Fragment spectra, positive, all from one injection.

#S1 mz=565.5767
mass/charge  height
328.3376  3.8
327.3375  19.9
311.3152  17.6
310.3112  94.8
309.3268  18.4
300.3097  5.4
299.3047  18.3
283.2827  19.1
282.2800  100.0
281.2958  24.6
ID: Formula candidates: C35H73N4O+ (69% of fragment height). tR 9.1 min.

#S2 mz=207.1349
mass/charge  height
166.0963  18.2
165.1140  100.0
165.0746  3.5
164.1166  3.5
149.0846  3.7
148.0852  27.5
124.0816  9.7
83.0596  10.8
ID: Unassigned. tR 7.9 min.

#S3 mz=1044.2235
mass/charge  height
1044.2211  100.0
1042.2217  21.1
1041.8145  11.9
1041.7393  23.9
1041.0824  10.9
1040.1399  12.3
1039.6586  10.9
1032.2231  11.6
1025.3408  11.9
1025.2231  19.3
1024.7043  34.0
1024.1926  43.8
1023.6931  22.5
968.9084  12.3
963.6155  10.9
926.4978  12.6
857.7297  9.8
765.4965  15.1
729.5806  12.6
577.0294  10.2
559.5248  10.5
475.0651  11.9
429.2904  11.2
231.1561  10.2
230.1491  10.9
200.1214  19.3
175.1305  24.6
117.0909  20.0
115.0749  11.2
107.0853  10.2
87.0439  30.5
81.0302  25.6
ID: Small ions: 107.0853 C8H11+, 87.0439 C4H7O2+. tR 10.5 min.

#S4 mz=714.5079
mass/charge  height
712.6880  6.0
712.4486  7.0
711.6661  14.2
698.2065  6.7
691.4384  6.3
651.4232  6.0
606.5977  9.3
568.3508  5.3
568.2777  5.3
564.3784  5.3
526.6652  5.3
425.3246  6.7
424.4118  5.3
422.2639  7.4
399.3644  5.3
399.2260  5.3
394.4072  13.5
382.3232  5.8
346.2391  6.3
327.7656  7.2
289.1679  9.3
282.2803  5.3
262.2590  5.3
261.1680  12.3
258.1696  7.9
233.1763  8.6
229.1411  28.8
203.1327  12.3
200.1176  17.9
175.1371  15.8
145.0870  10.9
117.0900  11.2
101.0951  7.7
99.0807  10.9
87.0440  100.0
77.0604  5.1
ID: Small ions: 99.0807 C6H11O+, 87.0440 C4H7O2+, 77.0604 C3H9O2+. tR 8.6 min.

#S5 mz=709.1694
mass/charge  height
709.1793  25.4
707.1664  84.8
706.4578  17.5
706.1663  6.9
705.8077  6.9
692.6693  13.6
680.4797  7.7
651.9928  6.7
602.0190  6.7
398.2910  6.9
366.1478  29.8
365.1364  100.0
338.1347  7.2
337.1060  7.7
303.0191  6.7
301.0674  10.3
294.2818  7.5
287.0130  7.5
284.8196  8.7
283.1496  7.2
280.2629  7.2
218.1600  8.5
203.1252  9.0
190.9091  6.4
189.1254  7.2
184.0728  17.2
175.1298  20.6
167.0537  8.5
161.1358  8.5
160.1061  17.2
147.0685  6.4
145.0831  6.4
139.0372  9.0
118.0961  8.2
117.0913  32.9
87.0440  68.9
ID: Small ions: 117.0913 C6H13O2+, 87.0440 C4H7O2+. tR 8.6 min.

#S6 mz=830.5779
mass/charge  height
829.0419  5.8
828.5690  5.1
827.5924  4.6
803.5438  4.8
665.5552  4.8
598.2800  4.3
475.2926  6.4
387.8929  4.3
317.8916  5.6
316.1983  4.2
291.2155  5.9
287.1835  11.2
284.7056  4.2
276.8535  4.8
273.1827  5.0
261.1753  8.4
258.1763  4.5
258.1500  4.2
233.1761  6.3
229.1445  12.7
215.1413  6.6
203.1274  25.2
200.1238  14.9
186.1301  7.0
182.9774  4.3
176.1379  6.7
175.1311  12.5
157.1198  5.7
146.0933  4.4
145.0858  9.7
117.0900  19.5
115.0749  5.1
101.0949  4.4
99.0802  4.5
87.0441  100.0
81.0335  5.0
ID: Small ions: 145.0858 C7H13O3+, 87.0441 C4H7O2+, 81.0335 C5H5O+. tR 9.2 min.

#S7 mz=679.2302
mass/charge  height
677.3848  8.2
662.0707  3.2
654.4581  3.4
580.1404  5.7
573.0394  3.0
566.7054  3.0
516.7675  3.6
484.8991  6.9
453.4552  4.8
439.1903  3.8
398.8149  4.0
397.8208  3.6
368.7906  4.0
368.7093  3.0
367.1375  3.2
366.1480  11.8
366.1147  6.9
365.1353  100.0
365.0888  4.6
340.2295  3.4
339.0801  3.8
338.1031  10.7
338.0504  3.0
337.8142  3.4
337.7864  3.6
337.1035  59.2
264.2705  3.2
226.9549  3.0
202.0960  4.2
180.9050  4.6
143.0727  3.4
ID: Formula candidates: C26H39N4O17+ (63% of fragment height). tR 6.8 min.

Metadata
Mass spectrometer: maXis
Run type: blank
Project: Danone fermentation study
Keywords: fecal, fermentation, fermented foods
